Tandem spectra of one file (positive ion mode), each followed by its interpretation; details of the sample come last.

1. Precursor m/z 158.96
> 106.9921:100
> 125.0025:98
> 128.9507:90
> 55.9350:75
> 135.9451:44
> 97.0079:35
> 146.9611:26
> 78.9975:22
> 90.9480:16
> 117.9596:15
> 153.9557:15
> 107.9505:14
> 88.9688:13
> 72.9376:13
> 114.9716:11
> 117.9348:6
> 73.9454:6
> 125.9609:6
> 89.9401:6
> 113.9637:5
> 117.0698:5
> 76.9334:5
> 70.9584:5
Reads as inorganic or metal-containing ion. (p = 0.80). Observed at 3.1 min.

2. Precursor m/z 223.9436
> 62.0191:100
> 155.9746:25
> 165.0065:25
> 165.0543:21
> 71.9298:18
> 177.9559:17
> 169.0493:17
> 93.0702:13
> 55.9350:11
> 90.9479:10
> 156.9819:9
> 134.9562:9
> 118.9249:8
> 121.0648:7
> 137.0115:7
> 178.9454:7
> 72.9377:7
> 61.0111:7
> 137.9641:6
Reads as inorganic or metal-containing ion. (p = 0.80). Observed at 3.1 min.

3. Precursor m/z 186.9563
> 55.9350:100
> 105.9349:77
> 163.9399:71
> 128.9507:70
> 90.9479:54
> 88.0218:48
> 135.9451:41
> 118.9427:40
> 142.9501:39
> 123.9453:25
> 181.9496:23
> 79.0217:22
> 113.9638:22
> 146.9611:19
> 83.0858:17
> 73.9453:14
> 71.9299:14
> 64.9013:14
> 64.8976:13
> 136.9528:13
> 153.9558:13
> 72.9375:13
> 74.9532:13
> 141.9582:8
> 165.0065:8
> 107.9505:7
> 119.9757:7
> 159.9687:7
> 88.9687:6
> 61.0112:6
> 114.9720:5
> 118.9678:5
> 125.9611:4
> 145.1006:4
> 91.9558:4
Reads as inorganic or metal-containing ion. (p = 0.80). Observed at 3.1 min.

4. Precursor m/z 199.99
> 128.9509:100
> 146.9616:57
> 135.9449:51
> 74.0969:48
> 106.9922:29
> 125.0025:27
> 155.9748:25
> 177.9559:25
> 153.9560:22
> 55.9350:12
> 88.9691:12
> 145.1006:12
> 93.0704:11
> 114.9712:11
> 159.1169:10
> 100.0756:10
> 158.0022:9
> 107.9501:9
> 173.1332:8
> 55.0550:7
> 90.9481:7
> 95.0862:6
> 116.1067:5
Probably not a sample metabolite as such: iron adduct ion, FeC4H13O3Cl+. (p = 0.94). Observed at 3.0 min.

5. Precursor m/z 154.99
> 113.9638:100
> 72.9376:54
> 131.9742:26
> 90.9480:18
Reads as inorganic or metal-containing ion. (p = 0.80). Observed at 3.0 min.

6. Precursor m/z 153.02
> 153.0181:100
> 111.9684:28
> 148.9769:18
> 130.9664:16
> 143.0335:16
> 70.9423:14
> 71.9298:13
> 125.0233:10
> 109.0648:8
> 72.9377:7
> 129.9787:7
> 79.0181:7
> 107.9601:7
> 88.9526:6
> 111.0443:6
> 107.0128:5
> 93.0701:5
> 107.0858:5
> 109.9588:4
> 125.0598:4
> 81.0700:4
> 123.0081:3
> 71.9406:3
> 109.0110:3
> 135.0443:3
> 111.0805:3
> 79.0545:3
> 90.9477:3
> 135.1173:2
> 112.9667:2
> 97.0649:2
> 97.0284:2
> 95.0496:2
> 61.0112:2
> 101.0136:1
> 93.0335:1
Fragments with one fitting formula: 125.0233 C6H5O3+, 97.0284 C5H5O2+, 79.0181 C5H3O+. Observed at 3.0 min.

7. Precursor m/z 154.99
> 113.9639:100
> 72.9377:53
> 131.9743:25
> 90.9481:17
Reads as inorganic or metal-containing ion. (p = 0.80). Observed at 3.0 min.

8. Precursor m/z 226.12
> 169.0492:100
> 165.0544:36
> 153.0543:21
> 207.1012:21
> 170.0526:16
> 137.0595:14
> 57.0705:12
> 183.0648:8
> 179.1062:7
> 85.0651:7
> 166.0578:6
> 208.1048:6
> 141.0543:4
Fragments with one fitting formula: 85.0651 C5H9O+, 57.0705 C4H9+. Observed at 3.0 min.

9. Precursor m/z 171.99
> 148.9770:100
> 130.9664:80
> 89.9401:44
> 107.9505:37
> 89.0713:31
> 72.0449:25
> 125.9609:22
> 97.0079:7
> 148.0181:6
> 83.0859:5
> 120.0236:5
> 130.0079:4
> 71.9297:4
Reads as inorganic or metal-containing ion. (p = 0.80). Observed at 3.0 min.

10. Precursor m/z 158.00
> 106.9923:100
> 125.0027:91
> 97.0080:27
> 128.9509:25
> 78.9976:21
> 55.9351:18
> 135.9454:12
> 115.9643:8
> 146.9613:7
Reads as inorganic or metal-containing ion. (p = 0.80). Observed at 3.0 min.

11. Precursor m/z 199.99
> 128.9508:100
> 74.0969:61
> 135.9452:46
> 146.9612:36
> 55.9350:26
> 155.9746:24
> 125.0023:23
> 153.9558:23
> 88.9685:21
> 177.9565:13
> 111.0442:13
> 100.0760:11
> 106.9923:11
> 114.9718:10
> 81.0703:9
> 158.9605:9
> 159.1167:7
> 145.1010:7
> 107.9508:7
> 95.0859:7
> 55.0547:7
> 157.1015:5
Probably not a sample metabolite as such: iron adduct ion, FeC4H13O3Cl+. (p = 0.94). Observed at 3.0 min.

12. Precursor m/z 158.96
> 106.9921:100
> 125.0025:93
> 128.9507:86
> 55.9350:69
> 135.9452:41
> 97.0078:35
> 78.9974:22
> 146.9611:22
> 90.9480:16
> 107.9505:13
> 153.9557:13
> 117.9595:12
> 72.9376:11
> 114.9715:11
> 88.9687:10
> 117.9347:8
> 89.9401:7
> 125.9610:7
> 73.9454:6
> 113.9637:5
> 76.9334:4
Reads as inorganic or metal-containing ion. (p = 0.80). Observed at 3.0 min.

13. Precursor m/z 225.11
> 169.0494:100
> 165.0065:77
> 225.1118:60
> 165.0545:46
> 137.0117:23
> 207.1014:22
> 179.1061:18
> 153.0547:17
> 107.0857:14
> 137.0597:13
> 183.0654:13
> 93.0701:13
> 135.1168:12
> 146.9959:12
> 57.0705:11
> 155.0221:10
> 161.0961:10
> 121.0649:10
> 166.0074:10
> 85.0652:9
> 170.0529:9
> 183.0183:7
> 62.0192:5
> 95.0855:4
Fragments with one fitting formula: 153.0547 C8H9O3+, 85.0652 C5H9O+, 57.0705 C4H9+. Observed at 3.0 min.

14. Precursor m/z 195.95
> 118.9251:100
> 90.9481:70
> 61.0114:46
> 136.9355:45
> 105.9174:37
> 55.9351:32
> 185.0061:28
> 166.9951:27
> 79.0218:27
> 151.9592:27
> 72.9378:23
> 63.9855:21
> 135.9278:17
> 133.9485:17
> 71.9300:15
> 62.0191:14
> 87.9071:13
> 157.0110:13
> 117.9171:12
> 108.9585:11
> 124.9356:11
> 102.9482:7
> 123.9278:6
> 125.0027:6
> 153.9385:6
Reads as inorganic or metal-containing ion. (p = 0.80). Observed at 3.0 min.

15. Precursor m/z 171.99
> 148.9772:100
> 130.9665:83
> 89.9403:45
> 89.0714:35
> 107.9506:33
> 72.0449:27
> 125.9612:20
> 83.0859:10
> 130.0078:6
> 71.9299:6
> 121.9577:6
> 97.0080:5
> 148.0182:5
Reads as inorganic or metal-containing ion. (p = 0.80). Observed at 3.0 min.

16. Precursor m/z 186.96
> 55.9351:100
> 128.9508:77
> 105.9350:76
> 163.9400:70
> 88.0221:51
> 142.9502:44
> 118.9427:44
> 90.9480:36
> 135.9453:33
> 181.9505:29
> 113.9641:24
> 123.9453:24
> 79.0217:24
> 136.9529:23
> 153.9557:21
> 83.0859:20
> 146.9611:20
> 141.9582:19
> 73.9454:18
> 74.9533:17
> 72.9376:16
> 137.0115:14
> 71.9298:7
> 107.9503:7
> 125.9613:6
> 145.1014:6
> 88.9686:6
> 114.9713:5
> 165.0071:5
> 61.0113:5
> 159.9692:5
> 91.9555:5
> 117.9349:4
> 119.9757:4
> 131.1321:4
Reads as inorganic or metal-containing ion. (p = 0.80). Observed at 3.0 min.

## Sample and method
Sample origin: Euphorbiaceae
MS platform: Q-Exactive Plus
Preparation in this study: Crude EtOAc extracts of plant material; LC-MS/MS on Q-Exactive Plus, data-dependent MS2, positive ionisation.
Method: Q-Exactive Plus, ddMS2, positive mode
Extract: ethyl acetate
Material: plant crude extract
Setting: New Caledonia
Study: New Caledonian Euphorbiaceae part2
MassIVE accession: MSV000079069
